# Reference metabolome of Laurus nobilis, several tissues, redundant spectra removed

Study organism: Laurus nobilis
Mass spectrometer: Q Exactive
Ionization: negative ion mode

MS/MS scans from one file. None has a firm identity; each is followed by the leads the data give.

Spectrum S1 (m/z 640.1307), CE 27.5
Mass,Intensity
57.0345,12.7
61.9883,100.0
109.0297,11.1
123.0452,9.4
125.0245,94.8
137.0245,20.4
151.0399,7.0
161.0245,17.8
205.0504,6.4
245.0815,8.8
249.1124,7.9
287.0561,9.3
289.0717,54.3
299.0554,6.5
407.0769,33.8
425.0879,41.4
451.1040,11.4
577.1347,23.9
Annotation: Ion formula probably C30H26NO15-. Confidence 0.77.
Fragment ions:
- 57.0345 C3H5O-
- 109.0297 C6H5O2-
- 123.0452 C7H7O2-
- 125.0245 C6H5O3-
- 137.0245 C7H5O3-
- 151.0399 C8H7O3-
- 161.0245 C9H5O3-
- 205.0504 C11H9O4-
- 245.0815 C14H13O4-
- 287.0561 C15H11O6-
- 289.0717 C15H13O6-
- 425.0879 C22H17O9-
- 451.1040 C24H19O9-

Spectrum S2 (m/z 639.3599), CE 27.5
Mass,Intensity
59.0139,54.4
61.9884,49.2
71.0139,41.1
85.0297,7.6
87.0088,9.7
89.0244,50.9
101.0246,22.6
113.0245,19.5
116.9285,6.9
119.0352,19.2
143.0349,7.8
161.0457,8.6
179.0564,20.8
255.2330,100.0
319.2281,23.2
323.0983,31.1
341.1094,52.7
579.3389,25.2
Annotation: Ion formula probably C30H55O14-. Confidence 0.80.
Fragment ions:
- 59.0139 C2H3O2-
- 71.0139 C3H3O2-
- 85.0297 C4H5O2-
- 87.0088 C3H3O3-
- 89.0244 C3H5O3-
- 101.0246 C4H5O3-
- 113.0245 C5H5O3-
- 119.0352 C4H7O4-
- 143.0349 C6H7O4-
- 161.0457 C6H9O5-
- 179.0564 C6H11O6-
- 255.2330 C16H31O2-
- 319.2281 C20H31O3-
- 323.0983 C12H19O10-
- 341.1094 C12H21O11-
- 579.3389 C28H51O12- loss of C2H4O2

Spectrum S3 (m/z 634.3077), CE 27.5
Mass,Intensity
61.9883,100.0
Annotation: Tentative formulas, best first: C29H48NO14- (100% of fragment height). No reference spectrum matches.

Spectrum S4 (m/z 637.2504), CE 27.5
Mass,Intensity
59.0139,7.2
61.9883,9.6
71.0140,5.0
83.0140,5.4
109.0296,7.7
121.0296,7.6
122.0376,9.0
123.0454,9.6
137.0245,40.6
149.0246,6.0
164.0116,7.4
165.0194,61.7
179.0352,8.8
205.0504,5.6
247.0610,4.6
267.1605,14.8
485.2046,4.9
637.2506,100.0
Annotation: Ion formula probably C31H41O14-. Confidence 0.83.
Fragment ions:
- 59.0139 C2H3O2-
- 71.0140 C3H3O2-
- 83.0140 C4H3O2-
- 109.0296 C6H5O2-
- 121.0296 C7H5O2-
- 122.0376 C7H6O2-•
- 123.0454 C7H7O2-
- 137.0245 C7H5O3-
- 149.0246 C8H5O3-
- 165.0194 C8H5O4-
- 179.0352 C9H7O4-
- 205.0504 C11H9O4-
- 247.0610 C13H11O5-
- 267.1605 C15H23O4-
- 485.2046 C23H33O11-
- 637.2506 C31H41O14- precursor

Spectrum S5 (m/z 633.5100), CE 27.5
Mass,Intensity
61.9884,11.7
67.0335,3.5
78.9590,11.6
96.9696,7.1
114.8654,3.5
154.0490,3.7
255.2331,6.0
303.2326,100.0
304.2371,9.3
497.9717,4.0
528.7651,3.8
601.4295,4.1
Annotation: Ion formula probably C39H69O6-.

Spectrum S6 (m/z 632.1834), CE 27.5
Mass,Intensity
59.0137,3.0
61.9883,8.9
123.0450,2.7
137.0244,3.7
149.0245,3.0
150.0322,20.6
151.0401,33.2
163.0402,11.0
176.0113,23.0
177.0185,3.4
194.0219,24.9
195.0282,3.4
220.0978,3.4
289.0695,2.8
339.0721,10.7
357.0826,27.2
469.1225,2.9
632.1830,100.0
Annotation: Low-mass fragments fit 151.0401 C8H7O3-, 149.0245 C8H5O3-, 137.0244 C7H5O3-, 123.0450 C7H7O2-, 59.0137 C2H3O2-. Formula: undetermined. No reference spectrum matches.

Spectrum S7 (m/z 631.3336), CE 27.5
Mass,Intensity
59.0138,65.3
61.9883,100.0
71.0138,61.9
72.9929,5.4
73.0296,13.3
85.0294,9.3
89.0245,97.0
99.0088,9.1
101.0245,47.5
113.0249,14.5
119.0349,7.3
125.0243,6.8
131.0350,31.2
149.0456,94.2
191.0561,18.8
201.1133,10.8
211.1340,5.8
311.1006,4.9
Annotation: Ion formula probably C31H51O13-. Confidence 0.78.
Fragment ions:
- 59.0138 C2H3O2-
- 71.0138 C3H3O2-
- 72.9929 C2HO3-
- 73.0296 C3H5O2-
- 85.0294 C4H5O2-
- 89.0245 C3H5O3-
- 99.0088 C4H3O3-
- 101.0245 C4H5O3-
- 113.0249 C5H5O3-
- 119.0349 C4H7O4-
- 125.0243 C6H5O3-
- 131.0350 C5H7O4-
- 149.0456 C5H9O5-
- 191.0561 C7H11O6-
- 201.1133 C10H17O4-
- 211.1340 C12H19O3-

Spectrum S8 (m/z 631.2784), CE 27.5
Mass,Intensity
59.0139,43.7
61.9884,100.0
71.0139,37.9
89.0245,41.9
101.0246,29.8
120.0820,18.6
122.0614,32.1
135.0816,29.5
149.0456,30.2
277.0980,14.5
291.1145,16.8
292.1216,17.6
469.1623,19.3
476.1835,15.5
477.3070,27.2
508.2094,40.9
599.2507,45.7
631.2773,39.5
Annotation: Low-mass fragments fit 149.0456 C5H9O5-, 135.0816 C9H11O-, 122.0614 C7H8NO-, 120.0820 C8H10N-, 101.0246 C4H5O3-, 89.0245 C3H5O3-, 71.0139 C3H3O2-, 59.0139 C2H3O2-. Often a marker: 89.0245 (lactate); isomers are possible. Formula: undetermined. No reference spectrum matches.

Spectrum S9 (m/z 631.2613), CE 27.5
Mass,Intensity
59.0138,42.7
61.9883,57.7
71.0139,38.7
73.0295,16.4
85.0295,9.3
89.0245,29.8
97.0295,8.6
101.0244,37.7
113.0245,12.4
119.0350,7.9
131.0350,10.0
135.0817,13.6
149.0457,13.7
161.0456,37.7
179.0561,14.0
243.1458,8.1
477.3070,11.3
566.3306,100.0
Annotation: Ion formula probably C29H43O15-. Confidence 0.59.
Fragment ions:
- 59.0138 C2H3O2-
- 71.0139 C3H3O2-
- 73.0295 C3H5O2-
- 85.0295 C4H5O2-
- 89.0245 C3H5O3-
- 97.0295 C5H5O2-
- 101.0244 C4H5O3-
- 113.0245 C5H5O3-
- 119.0350 C4H7O4-
- 131.0350 C5H7O4-
- 135.0817 C9H11O-
- 149.0457 C5H9O5-
- 161.0456 C6H9O5-
- 179.0561 C6H11O6-

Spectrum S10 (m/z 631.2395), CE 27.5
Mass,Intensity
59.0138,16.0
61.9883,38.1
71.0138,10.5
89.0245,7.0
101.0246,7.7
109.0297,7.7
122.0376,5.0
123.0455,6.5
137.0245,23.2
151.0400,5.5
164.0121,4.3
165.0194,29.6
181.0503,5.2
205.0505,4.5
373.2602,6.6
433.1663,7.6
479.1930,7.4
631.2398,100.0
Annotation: Ion formula probably C32H39O13-. Confidence 0.59.
Fragment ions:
- 59.0138 C2H3O2-
- 71.0138 C3H3O2-
- 89.0245 C3H5O3-
- 101.0246 C4H5O3-
- 109.0297 C6H5O2-
- 122.0376 C7H6O2-•
- 123.0455 C7H7O2-
- 137.0245 C7H5O3-
- 151.0400 C8H7O3-
- 165.0194 C8H5O4-
- 181.0503 C9H9O4-
- 205.0505 C11H9O4-
- 433.1663 C26H25O6-
- 479.1930 C24H31O10-
- 631.2398 C32H39O13- precursor

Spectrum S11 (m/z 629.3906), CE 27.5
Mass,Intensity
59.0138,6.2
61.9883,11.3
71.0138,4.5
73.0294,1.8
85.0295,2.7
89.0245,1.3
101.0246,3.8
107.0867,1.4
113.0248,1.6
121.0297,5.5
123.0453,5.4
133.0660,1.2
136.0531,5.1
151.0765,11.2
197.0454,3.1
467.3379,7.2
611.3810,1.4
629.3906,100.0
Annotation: The ion is C33H57O11-. Class: Steroids and steroid derivatives. Confidence 0.98.
Fragment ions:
- 59.0138 C2H3O2-
- 71.0138 C3H3O2-
- 73.0294 C3H5O2-
- 85.0295 C4H5O2-
- 89.0245 C3H5O3-
- 101.0246 C4H5O3-
- 107.0867 C8H11-
- 113.0248 C5H5O3-
- 121.0297 C7H5O2-
- 123.0453 C7H7O2-
- 133.0660 C9H9O-
- 136.0531 C8H8O2-•
- 151.0765 C9H11O2-
- 197.0454 C9H9O5-
- 467.3379 C27H47O6-
- 611.3810 C33H55O10- loss of H2O
- 629.3906 C33H57O11- precursor

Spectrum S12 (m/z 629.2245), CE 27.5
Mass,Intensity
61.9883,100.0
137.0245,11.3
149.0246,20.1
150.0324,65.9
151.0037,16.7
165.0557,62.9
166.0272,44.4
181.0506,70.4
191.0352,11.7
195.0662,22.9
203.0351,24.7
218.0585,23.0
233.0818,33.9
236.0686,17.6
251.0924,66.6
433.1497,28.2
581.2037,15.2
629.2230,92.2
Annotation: The ion is C32H37O13-. Class: Furanoid lignans. Confidence 0.99.
Fragment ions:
- 137.0245 C7H5O3-
- 149.0246 C8H5O3-
- 150.0324 C8H6O3-•
- 165.0557 C9H9O3-
- 166.0272 C8H6O4-•
- 181.0506 C9H9O4-
- 191.0352 C10H7O4-
- 195.0662 C10H11O4-
- 203.0351 C11H7O4-
- 218.0585 C12H10O4-•
- 233.0818 C13H13O4-
- 236.0686 C12H12O5-•
- 251.0924 C13H15O5-
- 581.2037 C31H33O11- loss of CH4O2
- 629.2230 C32H37O13- precursor

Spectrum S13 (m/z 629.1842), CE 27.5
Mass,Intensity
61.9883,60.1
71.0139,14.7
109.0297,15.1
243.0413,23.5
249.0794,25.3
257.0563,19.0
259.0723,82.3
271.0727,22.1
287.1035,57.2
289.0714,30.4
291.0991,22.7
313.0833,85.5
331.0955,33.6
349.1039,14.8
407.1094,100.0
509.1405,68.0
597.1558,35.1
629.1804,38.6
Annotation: Low-mass fragments fit 109.0297 C6H5O2-, 71.0139 C3H3O2-. Formula: undetermined. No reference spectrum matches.

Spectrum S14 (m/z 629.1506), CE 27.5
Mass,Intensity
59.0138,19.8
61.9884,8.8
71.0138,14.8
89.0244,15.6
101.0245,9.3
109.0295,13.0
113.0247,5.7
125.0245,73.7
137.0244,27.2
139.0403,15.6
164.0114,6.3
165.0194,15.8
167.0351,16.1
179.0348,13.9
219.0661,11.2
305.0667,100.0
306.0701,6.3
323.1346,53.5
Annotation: Low-mass fragments fit 165.0194 C8H5O4-, 139.0403 C7H7O3-, 137.0244 C7H5O3-, 125.0245 C6H5O3-, 113.0247 C5H5O3-, 109.0295 C6H5O2-, 101.0245 C4H5O3-, 89.0244 C3H5O3-, 71.0138 C3H3O2-, 59.0138 C2H3O2-. Often a marker: 137.0244 (hydroxybenzoate), 89.0244 (lactate); isomers are possible. Formula: undetermined. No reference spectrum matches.

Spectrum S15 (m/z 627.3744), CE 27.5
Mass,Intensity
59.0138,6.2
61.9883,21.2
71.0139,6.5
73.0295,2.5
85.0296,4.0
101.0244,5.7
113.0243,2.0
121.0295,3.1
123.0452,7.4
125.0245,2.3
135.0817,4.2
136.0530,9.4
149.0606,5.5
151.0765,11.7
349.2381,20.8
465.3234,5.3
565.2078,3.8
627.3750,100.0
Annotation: Precursor loses C6H10O5 to 465.3234. Low-mass fragments fit 135.0817 C9H11O-, 125.0245 C6H5O3-, 123.0452 C7H7O2-, 121.0295 C7H5O2-, 113.0243 C5H5O3-, 101.0244 C4H5O3-, 85.0296 C4H5O2-, 73.0295 C3H5O2-, 71.0139 C3H3O2-, 59.0138 C2H3O2-. Formula: undetermined. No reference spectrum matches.

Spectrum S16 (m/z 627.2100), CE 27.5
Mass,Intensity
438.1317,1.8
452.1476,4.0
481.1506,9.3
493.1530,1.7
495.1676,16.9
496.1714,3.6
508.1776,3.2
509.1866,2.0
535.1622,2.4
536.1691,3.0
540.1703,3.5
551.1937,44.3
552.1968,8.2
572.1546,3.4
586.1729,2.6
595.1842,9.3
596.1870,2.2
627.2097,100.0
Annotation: Precursor loses CH4O to 595.1842, C5H8O4 to 495.1676. Formula: undetermined. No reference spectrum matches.

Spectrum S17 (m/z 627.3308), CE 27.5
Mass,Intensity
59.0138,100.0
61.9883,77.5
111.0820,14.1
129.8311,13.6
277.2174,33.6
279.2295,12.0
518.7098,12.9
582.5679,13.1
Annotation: Low-mass fragments fit 111.0820 C7H11O-, 59.0138 C2H3O2-. Formula: undetermined. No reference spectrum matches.

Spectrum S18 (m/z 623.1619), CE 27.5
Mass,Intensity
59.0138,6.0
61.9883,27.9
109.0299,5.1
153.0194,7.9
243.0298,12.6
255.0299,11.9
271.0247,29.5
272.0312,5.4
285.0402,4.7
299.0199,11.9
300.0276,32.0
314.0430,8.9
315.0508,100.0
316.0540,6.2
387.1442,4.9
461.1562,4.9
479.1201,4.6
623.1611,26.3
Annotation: The ion is C28H31O16-.

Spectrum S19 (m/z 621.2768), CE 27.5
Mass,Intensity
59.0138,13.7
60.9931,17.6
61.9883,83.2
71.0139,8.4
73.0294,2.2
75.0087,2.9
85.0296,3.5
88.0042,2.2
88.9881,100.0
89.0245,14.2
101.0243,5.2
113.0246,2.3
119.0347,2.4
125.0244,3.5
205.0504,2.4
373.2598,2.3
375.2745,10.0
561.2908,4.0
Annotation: Low-mass fragments fit 101.0243 C4H5O3-, 89.0245 C3H5O3-, 71.0139 C3H3O2-, 59.0138 C2H3O2-. Formula: undetermined. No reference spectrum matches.

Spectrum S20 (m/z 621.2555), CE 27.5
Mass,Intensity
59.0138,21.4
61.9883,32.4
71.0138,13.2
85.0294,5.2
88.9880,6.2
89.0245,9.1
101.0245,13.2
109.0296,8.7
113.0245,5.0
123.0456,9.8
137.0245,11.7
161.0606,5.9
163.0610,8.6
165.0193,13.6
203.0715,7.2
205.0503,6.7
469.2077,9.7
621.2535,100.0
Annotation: Ion formula probably C31H41O13-. Confidence 0.59.
Fragment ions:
- 59.0138 C2H3O2-
- 71.0138 C3H3O2-
- 85.0294 C4H5O2-
- 88.9880 C2HO4-
- 89.0245 C3H5O3-
- 101.0245 C4H5O3-
- 109.0296 C6H5O2-
- 113.0245 C5H5O3-
- 123.0456 C7H7O2-
- 137.0245 C7H5O3-
- 161.0606 C10H9O2-
- 163.0610 C6H11O5-
- 165.0193 C8H5O4-
- 203.0715 C12H11O3-
- 205.0503 C11H9O4-
- 469.2077 C23H33O10-
- 621.2535 C31H41O13- precursor

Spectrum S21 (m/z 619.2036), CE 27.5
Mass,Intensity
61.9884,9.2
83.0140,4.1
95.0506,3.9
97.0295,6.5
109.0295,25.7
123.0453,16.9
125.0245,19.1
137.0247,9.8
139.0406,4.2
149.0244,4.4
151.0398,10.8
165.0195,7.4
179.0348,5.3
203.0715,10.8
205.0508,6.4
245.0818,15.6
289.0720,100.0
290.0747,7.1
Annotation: Ion formula probably C30H35O14-. Confidence 0.82.
Fragment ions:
- 83.0140 C4H3O2-
- 97.0295 C5H5O2-
- 109.0295 C6H5O2-
- 123.0453 C7H7O2-
- 125.0245 C6H5O3-
- 137.0247 C7H5O3-
- 139.0406 C7H7O3-
- 149.0244 C8H5O3-
- 151.0398 C8H7O3-
- 165.0195 C8H5O4-
- 179.0348 C9H7O4-
- 203.0715 C12H11O3-
- 205.0508 C11H9O4-
- 245.0818 C14H13O4-
- 289.0720 C15H13O6-

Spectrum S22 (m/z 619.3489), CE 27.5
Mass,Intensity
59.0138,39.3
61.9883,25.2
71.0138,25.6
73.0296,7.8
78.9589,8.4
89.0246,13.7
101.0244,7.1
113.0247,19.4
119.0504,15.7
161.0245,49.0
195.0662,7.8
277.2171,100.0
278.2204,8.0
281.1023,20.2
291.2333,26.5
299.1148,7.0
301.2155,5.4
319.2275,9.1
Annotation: Low-mass fragments fit 113.0247 C5H5O3-, 101.0244 C4H5O3-, 89.0246 C3H5O3-, 73.0296 C3H5O2-, 71.0138 C3H3O2-, 59.0138 C2H3O2-. Often a marker: 113.0247 (hexuronic acid or hexose fragment); isomers are possible. Formula: undetermined. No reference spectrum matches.

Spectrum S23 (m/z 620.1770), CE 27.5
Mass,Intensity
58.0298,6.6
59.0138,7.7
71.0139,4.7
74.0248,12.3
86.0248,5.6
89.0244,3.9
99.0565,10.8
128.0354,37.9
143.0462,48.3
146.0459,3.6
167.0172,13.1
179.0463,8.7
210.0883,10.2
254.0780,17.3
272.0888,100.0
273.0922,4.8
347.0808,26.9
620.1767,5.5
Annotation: Low-mass fragments fit 143.0462 C5H7N2O3-, 128.0354 C5H6NO3-, 99.0565 C4H7N2O-, 86.0248 C3H4NO2-, 74.0248 C2H4NO2-, 59.0138 C2H3O2-, 58.0298 C2H4NO-. Formula: undetermined. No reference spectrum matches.

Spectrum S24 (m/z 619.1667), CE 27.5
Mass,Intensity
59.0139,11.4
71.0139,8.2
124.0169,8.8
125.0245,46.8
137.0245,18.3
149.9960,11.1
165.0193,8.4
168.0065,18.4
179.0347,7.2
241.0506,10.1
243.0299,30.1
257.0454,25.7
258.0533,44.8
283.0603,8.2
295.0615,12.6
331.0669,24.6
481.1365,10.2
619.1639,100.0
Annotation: Precursor loses C12H20O10 to 295.0615. Low-mass fragments fit 165.0193 C8H5O4-, 137.0245 C7H5O3-, 125.0245 C6H5O3-, 71.0139 C3H3O2-, 59.0139 C2H3O2-. Often a marker: 137.0245 (hydroxybenzoate); isomers are possible. Formula: undetermined. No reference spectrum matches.

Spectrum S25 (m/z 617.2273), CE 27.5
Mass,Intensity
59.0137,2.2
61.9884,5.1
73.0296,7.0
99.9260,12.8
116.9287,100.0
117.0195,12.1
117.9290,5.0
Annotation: Low-mass fragments fit 117.0195 C4H5O4-, 73.0296 C3H5O2-. Formula: undetermined. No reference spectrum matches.
